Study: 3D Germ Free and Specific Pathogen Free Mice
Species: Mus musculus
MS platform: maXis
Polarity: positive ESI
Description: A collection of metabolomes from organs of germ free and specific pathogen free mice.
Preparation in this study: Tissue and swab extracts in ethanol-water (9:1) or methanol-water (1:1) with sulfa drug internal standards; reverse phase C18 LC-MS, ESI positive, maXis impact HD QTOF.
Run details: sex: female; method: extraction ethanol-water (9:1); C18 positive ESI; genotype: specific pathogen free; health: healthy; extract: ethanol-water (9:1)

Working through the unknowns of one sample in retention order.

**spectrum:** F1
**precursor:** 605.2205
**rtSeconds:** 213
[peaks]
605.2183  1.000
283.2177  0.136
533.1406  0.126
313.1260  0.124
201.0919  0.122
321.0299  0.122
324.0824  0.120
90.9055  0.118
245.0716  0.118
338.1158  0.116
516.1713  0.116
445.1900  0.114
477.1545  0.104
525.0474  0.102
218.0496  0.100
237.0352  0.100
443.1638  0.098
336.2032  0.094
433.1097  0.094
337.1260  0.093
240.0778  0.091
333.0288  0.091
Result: Tentative composition C28H38NaO13+. This ion alone may not settle the call.

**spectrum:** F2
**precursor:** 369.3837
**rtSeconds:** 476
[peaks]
324.3266  1.000 "C21H42NO+ (C2H7N lost)"
325.3287  0.287
369.3810  0.190 "precursor"
62.9805  0.136
109.0995  0.111
310.3047  0.103
198.9079  0.096
323.7930  0.096
103.1209  0.092
79.0549  0.085 "C6H7+"
171.0900  0.083
124.0911  0.082
171.0120  0.082
190.1748  0.080
326.2101  0.080
152.9944  0.077
110.1088  0.075
326.3340  0.075
321.9570  0.073
311.2824  0.071
191.1025  0.068
127.9088  0.066
Result: Likely formula C23H48N2O ([M+H]+, ion C23H49N2O+). (p = 0.77).
Possible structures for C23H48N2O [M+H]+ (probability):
- 0.46 Stearamidopropyl dimethylamine, CCCCCCCCCCCCCCCCCC(=O)NCCCN(C)C
- 0.14 N-[3-(dimethylamino)propyl]-16-methylheptadecanamide, CC(C)CCCCCCCCCCCCCCC(=O)NCCCN(C)C
- 0.04 N-[1-(dimethylamino)propan-2-yl]octadecanamide, CCCCCCCCCCCCCCCCCC(=O)NC(C)CN(C)C
- 0.36 not listed

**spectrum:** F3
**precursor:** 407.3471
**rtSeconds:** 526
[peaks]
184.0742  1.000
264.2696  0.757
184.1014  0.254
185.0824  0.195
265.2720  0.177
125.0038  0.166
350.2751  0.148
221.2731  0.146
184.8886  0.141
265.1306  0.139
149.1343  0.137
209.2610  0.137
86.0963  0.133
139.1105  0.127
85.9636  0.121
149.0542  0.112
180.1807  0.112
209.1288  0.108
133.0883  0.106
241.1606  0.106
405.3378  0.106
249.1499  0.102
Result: Small ions: 86.0963 C5H12N+.

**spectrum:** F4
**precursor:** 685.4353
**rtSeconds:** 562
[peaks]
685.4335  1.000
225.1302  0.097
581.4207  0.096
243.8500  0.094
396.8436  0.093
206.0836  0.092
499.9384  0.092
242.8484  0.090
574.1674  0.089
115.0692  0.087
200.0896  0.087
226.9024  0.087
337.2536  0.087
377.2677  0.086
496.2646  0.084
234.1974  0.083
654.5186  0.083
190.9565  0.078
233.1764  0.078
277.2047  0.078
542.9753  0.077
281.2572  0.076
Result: Ion formula C42H63NaO4P+; adduct and structure open. This ion alone may not settle the call.

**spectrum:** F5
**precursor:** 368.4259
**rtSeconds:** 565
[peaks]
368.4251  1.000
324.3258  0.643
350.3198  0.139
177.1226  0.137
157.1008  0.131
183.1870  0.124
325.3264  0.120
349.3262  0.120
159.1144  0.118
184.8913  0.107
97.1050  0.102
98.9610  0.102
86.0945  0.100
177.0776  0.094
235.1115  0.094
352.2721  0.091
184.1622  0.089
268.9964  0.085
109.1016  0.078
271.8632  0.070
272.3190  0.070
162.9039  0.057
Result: Tentative composition C25H54N+. A better scan would help confirm this. Much of the strong signal is not assigned to this ion.

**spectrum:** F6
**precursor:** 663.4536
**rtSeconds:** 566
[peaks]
551.3264  1.000 "C34H48O4P+"
495.2659  0.914 "C30H40O4P+"
552.3293  0.295
496.2687  0.293
607.3907  0.276 "C38H56O4P+ (C4H8 lost)"
663.4545  0.229 "precursor"
608.3988  0.166 "C38H57O4P+•"
395.1547  0.160
322.1920  0.137
237.1178  0.130
203.1351  0.126
389.2535  0.120
439.2061  0.120
225.1095  0.118
495.0791  0.112
199.0983  0.109
383.1453  0.109
533.3561  0.109
440.2009  0.105
609.4022  0.103
203.0614  0.101
321.2329  0.101
Result: Tentatively Tris(2,4-di-tert-butylphenyl)phosphate, CC(C)(C)c1ccc(OP(=O)(Oc2ccc(C(C)(C)C)cc2C(C)(C)C)Oc2ccc(C(C)(C)C)cc2C(C)(C)C)c(C(C)(C)C)c1 (C42H63O4P, [M+H]+). Class: Organic phosphoric acids and derivatives. (p = 0.52).
Possible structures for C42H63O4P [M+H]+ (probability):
- 0.52 Tris(2,4-di-tert-butylphenyl)phosphate, CC(C)(C)c1ccc(OP(=O)(Oc2ccc(C(C)(C)C)cc2C(C)(C)C)Oc2ccc(C(C)(C)C)cc2C(C)(C)C)c(C(C)(C)C)c1
- 0.05 tris(2,6-ditert-butylphenyl) phosphate, CC(C)(C)c1cccc(C(C)(C)C)c1OP(=O)(Oc1c(C(C)(C)C)cccc1C(C)(C)C)Oc1c(C(C)(C)C)cccc1C(C)(C)C
- 0.03 tris(2,5-ditert-butylphenyl) phosphate, CC(C)(C)c1ccc(C(C)(C)C)c(OP(=O)(Oc2cc(C(C)(C)C)ccc2C(C)(C)C)Oc2cc(C(C)(C)C)ccc2C(C)(C)C)c1
- 0.40 not listed

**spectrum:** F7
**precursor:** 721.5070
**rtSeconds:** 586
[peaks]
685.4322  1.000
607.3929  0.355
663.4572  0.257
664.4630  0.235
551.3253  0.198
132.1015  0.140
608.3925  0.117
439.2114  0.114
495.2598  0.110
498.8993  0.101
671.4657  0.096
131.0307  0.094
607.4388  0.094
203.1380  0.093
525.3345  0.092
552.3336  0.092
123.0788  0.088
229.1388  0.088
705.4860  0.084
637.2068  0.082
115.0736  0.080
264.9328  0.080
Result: Tentative composition C44H70N2O4P+. This ion alone may not settle the call. Much of the strong signal is not assigned to this ion.

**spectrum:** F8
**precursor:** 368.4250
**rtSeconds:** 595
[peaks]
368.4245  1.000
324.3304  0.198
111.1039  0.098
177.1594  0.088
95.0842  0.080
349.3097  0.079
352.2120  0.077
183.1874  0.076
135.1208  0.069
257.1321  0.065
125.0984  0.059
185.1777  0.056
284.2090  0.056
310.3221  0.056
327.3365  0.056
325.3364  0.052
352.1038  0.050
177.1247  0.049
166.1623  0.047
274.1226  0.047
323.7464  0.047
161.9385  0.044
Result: Tentative composition C25H54N+. A better scan would help confirm this.

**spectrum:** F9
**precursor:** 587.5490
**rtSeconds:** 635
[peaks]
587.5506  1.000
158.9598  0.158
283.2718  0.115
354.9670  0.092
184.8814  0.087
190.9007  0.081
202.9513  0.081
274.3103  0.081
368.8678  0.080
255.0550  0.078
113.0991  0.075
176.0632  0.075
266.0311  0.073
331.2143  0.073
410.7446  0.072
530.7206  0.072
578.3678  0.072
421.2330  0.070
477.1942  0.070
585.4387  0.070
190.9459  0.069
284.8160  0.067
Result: Tentative composition C36H72N2NaO2+. This ion alone may not settle the call.

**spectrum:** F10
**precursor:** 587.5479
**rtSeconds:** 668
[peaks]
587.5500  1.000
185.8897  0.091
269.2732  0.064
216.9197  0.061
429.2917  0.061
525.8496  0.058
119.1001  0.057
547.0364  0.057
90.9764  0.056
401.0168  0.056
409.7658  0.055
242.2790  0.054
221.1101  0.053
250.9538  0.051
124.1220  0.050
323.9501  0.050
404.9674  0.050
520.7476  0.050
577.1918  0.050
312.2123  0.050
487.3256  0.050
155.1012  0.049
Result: Tentative composition C36H72N2NaO2+. This ion alone may not settle the call.

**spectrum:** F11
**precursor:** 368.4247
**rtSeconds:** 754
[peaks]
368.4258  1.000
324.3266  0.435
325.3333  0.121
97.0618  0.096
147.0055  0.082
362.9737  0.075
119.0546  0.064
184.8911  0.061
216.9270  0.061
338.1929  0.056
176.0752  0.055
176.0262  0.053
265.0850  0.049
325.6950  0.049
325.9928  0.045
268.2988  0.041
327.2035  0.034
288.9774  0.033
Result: Tentative composition C25H54N+. A better scan would help confirm this.

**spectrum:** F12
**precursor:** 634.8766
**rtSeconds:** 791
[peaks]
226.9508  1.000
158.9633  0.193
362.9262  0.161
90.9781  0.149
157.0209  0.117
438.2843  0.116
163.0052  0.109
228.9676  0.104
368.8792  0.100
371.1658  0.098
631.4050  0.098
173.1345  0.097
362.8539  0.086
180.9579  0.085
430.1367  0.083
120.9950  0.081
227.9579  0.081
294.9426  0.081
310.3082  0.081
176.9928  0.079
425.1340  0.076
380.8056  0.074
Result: Likely inorganic or metal-containing ion. A better scan would help confirm this. (p = 0.78)
